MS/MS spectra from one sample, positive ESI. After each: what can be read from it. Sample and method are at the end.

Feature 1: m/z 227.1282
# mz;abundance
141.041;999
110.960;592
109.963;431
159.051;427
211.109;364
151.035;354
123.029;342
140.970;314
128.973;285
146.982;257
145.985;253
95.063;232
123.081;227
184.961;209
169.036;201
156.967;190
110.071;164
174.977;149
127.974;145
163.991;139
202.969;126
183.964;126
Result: Ion formula probably C12H19O4+. This spectrum alone may not be enough to confirm it. Much of the strong signal is not assigned to this ion. RT = 0.2 min

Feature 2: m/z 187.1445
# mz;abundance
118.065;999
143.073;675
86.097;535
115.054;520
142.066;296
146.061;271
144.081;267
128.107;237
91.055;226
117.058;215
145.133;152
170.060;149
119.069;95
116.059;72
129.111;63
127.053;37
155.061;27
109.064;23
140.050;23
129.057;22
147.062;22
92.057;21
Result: Tentatively N-(5-acetamidopentyl)acetamide, CC(=O)NCCCCCNC(C)=O (C9H18N2O2, [M+H]+). Much of the strong signal is not assigned to this ion. RT = 0.9 min

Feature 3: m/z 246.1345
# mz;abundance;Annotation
200.128;999;C10H18NO3+ (CH2O2 lost)
182.117;374;
84.045;297;C4H6NO+
131.058;294;
87.032;279;
100.076;215;C5H10NO+
128.107;208;C7H14NO+
123.080;178;
228.127;148;
86.097;141;C5H12N+
201.130;141;
183.115;136;
84.083;133;
158.093;133;
198.123;131;
70.066;131;
116.071;113;C5H10NO2+
151.109;102;
186.114;94;
140.107;90;C8H14NO+
164.112;90;
181.128;89;
Result: Ion formula probably C11H20NO5+. Likely class: Carboxylic acids and derivatives. RT = 0.4 min

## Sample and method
Organism listed for the study: Homo sapiens
Acquired on: maXis
Study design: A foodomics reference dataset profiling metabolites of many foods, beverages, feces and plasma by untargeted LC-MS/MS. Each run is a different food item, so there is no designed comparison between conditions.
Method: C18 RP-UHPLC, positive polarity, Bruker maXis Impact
Extract: ethanol
Title: CIAO C18-LC-MS/MS Positive Polarity
Repository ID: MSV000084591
